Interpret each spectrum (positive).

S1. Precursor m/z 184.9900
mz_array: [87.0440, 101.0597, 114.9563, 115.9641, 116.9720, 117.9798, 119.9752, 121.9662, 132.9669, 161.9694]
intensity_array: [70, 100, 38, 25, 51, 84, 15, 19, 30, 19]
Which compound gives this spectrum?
Likely inorganic or metal-containing ion. Elutes at 367 s.

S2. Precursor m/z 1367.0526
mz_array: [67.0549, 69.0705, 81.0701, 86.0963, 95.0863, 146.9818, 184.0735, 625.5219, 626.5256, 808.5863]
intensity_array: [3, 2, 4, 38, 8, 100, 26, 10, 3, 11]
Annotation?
Low-mass fragments fit 95.0863 C7H11+, 86.0963 C5H12N+. No confident formula. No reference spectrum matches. Elutes at 367 s.

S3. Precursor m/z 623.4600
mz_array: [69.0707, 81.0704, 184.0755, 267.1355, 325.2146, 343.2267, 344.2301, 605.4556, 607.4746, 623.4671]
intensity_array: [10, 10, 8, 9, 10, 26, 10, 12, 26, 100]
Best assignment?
Low-mass fragments fit 81.0704 C6H9+, 69.0707 C5H9+. No confident formula. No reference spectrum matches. Elutes at 368 s.

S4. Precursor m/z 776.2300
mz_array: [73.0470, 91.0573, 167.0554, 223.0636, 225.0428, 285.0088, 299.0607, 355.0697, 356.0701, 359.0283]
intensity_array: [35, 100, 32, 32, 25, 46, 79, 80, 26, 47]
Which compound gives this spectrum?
Likely siloxane background ion. Elutes at 369 s.

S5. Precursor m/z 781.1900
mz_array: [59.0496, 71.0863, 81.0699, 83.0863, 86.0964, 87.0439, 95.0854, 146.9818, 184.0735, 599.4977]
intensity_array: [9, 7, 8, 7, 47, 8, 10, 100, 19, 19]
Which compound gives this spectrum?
Low-mass fragments fit 95.0854 C7H11+, 87.0439 C4H7O2+, 86.0964 C5H12N+, 83.0863 C6H11+, 81.0699 C6H9+, 71.0863 C5H11+, 59.0496 C3H7O+. No confident formula. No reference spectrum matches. Elutes at 369 s.

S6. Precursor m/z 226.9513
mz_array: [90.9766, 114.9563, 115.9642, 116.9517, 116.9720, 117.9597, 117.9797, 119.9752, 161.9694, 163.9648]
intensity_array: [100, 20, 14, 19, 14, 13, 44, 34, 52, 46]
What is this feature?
Likely inorganic or metal-containing ion. Elutes at 370 s.

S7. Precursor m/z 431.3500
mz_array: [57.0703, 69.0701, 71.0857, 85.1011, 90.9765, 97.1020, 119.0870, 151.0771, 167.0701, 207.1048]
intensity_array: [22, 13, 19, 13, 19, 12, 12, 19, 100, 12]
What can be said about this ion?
Tentative composition C28H47O3+. Elutes at 371 s.
Ranked candidates for C28H46O3 [M+H]+: 0.28 CC(=CCC1=C(O)C(C)=C(C)C(=O)C1=O)CCCC(C)CCCC(C)CCCC(C)C | 0.16 CC1=C(C)C2=C(CCC(C)(CCCC(C)CCCC(C)CCCC(C)C)O2)C(=O)C1=O | 0.04 COC1=C(CC=C(C)CCCC(C)CCCC(C)CCCC(C)C)C(=O)C(C)=CC1=O | 0.52 none of these
Peaks: 57.0703 C4H9+ | 69.0701 C5H9+ | 71.0857 C5H11+ | 85.1011 C6H13+ | 97.1020 C7H13+ | 167.0701 C9H11O3+

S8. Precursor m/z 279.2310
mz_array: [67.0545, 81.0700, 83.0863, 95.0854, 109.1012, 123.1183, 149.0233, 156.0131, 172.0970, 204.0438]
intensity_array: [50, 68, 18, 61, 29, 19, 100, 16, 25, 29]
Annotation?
Ion formula C18H31O2+; adduct and structure open. Likely class: Fatty Acyls. Elutes at 371 s.
Peaks: 67.0545 C5H7+ | 81.0700 C6H9+ loss of C12H22O2 | 83.0863 C6H11+ loss of C12H20O2 | 95.0854 C7H11+ loss of C11H20O2 | 109.1012 C8H13+ loss of C10H18O2

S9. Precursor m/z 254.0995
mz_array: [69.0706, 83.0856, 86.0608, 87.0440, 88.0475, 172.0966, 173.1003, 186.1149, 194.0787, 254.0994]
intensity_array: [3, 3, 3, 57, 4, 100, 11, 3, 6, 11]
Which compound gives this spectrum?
[M+Na]+ of C10H17NO5; best candidate, uncertain: 2-[acetyl(2-acetyloxyethyl)amino]ethyl acetate, CC(=O)OCCN(CCOC(C)=O)C(C)=O. Likely class: Carboxylic acids and derivatives. Elutes at 372 s.
Ranked candidates for C10H17NO5 [M+Na]+: 0.64 2-[acetyl(2-acetyloxyethyl)amino]ethyl acetate, CC(=O)OCCN(CCOC(C)=O)C(C)=O | 0.36 none of these
Peaks: 87.0440 C4H7O2+ loss of C6H10NNaO3 | 172.0966 C8H14NO3+ loss of C2H3NaO2 | 194.0787 C8H13NNaO3+ loss of C2H4O2 | 254.0994 precursor

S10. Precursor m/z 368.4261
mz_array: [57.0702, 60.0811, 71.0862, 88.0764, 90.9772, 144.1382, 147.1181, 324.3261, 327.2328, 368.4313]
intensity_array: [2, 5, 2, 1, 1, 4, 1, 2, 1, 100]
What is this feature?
Low-mass fragments fit 88.0764 C4H10NO+, 71.0862 C5H11+, 60.0811 C3H10N+, 57.0702 C4H9+. No confident formula. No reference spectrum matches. Elutes at 372 s.

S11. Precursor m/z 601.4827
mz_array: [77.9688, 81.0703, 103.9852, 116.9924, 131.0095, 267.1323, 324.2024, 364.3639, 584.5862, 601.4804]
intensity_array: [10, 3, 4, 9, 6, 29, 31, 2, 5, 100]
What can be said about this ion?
Tentative composition C36H66NaO5+. Another ion of the same compound would help confirm this. Elutes at 373 s.

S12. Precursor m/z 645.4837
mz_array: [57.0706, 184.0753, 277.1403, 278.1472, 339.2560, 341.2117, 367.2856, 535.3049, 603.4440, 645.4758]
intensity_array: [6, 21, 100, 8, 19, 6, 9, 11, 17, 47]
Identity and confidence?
A weak lead: CE 14:3;O2, C41H66O4, [M+Na]+. Another ion of the same compound would help confirm this. Elutes at 373 s.
Peaks: 57.0706 C4H9+ | 277.1403 C14H22NaO4+ | 341.2117 C22H29O3+ | 367.2856 C22H39O4+

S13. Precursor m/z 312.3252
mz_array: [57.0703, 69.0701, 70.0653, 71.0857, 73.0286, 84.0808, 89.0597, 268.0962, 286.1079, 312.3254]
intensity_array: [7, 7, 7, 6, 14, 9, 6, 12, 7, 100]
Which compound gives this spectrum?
Tentative composition C20H42NO+. This spectrum alone may not be enough to confirm it. Elutes at 374 s.

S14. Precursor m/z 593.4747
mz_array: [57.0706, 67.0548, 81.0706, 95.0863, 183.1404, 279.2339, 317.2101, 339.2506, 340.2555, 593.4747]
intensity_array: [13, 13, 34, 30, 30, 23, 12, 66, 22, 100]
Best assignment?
Tentative composition C36H65O6+. This spectrum alone may not be enough to confirm it. Elutes at 377 s.
Peaks: 57.0706 C4H9+ | 67.0548 C5H7+ | 81.0706 C6H9+ | 95.0863 C7H11+ | 317.2101 C20H29O3+ | 339.2506 C20H35O4+ | 593.4747 precursor

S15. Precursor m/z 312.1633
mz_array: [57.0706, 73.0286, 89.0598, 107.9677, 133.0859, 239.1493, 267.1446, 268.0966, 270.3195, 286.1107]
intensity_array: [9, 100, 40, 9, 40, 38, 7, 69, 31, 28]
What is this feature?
Tentative composition C12H26NO8+. A better scan would help confirm this. Elutes at 378 s.
Ranked candidates for C12H22O8 [M+NH4]+: 0.09 O=COCCOCCOCCOCCOCCOC=O (in silico) | 0.03 O=C(O)CCOCCOCCOCCOCCC(=O)O | 0.88 none of these
Peaks: 57.0706 C4H9+ | 73.0286 C3H5O2+ | 89.0598 C4H9O2+ | 133.0859 C6H13O3+ loss of C6H13NO5 | 239.1493 C10H23O6+ loss of C2H3NO2 | 267.1446 C11H23O7+ loss of CH3NO

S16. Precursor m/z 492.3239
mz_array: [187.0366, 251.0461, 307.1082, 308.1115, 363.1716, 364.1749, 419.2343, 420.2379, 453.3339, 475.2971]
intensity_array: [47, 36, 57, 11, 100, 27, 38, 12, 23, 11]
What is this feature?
Tentative composition C28H47NO4P+. Elutes at 378 s.
Ranked candidates for C28H43O4P [M+NH4]+: 0.38 bis(2,4-ditert-butylphenyl) hydrogen phosphate, CC(C)(C)c1ccc(OP(=O)(O)Oc2ccc(C(C)(C)C)cc2C(C)(C)C)c(C(C)(C)C)c1 | 0.62 none of these
Peaks: 251.0461 C12H12O4P+ | 307.1082 C16H20O4P+ loss of C12H27N | 363.1716 C20H28O4P+ loss of C8H19N | 419.2343 C24H36O4P+ loss of C4H11N | 475.2971 C28H44O4P+ loss of NH3

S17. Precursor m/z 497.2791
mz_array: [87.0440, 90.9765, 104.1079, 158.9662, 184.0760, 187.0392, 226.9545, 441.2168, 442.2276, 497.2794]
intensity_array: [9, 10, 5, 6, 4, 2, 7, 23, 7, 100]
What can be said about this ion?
Tentative composition C28H43NaO4P+. Another ion of the same compound would help confirm this. Elutes at 379 s.

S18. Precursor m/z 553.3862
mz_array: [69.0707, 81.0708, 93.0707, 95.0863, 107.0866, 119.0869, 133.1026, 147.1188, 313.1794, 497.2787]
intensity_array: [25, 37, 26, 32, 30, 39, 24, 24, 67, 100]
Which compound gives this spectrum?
Tentative composition C30H58NaO5S+. A better scan would help confirm this. Elutes at 379 s.

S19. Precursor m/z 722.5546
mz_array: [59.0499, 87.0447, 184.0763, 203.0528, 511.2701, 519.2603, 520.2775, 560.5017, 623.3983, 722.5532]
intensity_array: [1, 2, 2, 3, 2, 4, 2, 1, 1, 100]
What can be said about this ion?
Losses from the precursor: C6H10O5 to 560.5017. Low-mass fragments fit 87.0447 C4H7O2+, 59.0499 C3H7O+. No confident formula. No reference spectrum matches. Elutes at 379 s.

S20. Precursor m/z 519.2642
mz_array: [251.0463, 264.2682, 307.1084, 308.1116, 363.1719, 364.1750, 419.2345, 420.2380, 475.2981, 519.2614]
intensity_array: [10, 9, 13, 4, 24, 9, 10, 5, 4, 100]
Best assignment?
No confident formula. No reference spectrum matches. Elutes at 379 s.

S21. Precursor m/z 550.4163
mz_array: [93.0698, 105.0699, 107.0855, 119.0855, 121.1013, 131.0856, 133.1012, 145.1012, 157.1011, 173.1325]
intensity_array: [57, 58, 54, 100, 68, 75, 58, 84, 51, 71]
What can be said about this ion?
Low-mass fragments fit 173.1325 C13H17+, 157.1011 C12H13+, 145.1012 C11H13+, 133.1012 C10H13+, 131.0856 C10H11+, 121.1013 C9H13+, 119.0855 C9H11+, 107.0855 C8H11+, 105.0699 C8H9+, 93.0698 C7H9+. No confident formula. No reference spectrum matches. Elutes at 380 s.

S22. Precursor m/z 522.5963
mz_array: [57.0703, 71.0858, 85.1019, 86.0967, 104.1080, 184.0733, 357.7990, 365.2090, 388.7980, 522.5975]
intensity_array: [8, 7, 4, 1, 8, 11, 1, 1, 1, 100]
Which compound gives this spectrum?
Low-mass fragments fit 104.1080 C5H14NO+, 86.0967 C5H12N+, 85.1019 C6H13+, 71.0858 C5H11+, 57.0703 C4H9+. Commonly read as 104.1080 (choline), though other structures fit. No confident formula. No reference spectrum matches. Elutes at 380 s.

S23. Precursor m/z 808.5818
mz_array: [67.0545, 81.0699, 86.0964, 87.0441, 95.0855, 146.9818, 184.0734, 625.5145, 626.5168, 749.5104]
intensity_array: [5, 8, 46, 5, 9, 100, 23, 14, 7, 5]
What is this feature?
Tentative composition C44H84NNaO8P+. Likely class: Glycerophospholipids. Elutes at 381 s.
Peaks: 67.0545 C5H7+ | 81.0699 C6H9+ | 86.0964 C5H12N+ | 87.0441 C4H7O2+ | 95.0855 C7H11+ | 146.9818 C2H5NaO4P+ | 749.5104 C41H75NaO8P+ loss of C3H9N

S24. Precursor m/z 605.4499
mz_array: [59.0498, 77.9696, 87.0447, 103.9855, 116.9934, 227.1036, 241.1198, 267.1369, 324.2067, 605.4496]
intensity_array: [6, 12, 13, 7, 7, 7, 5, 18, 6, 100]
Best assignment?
Low-mass fragments fit 87.0447 C4H7O2+, 59.0498 C3H7O+. No confident formula. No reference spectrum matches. Elutes at 381 s.

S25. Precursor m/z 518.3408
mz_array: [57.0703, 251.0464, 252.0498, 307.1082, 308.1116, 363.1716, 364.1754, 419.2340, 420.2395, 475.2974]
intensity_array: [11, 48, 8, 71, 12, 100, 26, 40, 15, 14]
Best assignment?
Tentative composition C30H49NO4P+. Elutes at 382 s.
Peaks: 57.0703 C4H9+ | 251.0464 C12H12O4P+ | 307.1082 C16H20O4P+ | 363.1716 C20H28O4P+ loss of C10H21N | 419.2340 C24H36O4P+ loss of C6H13N | 475.2974 C28H44O4P+ loss of C2H5N

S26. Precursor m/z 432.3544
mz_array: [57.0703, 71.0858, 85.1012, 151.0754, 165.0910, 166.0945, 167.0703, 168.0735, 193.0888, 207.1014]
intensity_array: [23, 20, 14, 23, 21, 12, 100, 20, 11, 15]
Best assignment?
Low-mass fragments fit 85.1012 C6H13+, 71.0858 C5H11+, 57.0703 C4H9+. No confident formula. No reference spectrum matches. Elutes at 382 s.

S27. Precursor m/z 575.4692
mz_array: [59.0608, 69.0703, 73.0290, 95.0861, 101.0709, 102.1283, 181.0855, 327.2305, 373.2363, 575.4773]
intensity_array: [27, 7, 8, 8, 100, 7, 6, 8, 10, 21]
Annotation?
Low-mass fragments fit 102.1283 C6H16N+, 101.0709 C4H9N2O+, 95.0861 C7H11+, 73.0290 C3H5O2+, 69.0703 C5H9+, 59.0608 C2H7N2+. No confident formula. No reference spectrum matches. Elutes at 384 s.

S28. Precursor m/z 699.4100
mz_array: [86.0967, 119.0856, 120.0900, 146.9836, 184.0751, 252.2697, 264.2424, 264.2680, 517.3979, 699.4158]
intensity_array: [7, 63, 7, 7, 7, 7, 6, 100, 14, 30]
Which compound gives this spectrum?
Low-mass fragments fit 119.0856 C9H11+, 86.0967 C5H12N+. No confident formula. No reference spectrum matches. Elutes at 385 s.

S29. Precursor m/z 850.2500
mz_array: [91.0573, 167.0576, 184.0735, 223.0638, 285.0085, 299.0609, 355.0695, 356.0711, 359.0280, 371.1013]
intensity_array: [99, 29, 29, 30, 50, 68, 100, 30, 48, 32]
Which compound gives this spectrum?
Likely siloxane background ion. Elutes at 386 s.

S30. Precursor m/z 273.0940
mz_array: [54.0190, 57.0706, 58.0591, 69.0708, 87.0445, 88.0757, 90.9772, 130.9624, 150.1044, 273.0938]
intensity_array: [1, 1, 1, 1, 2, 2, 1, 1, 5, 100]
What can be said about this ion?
Tentative composition C10H18NaO7+. Another ion of the same compound would help confirm this. Elutes at 387 s.
Peaks: 57.0706 C4H9+ | 69.0708 C5H9+ | 87.0445 C4H7O2+ loss of C6H11NaO5 | 273.0938 precursor

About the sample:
Sample origin: Homo sapiens
Acquired on: Q Exactive
Preparation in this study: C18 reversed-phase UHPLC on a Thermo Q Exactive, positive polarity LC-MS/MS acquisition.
Method: C18 RP-UHPLC, positive mode, Q Exactive
Material: blood plasma
Data set: ONR HumanStudy
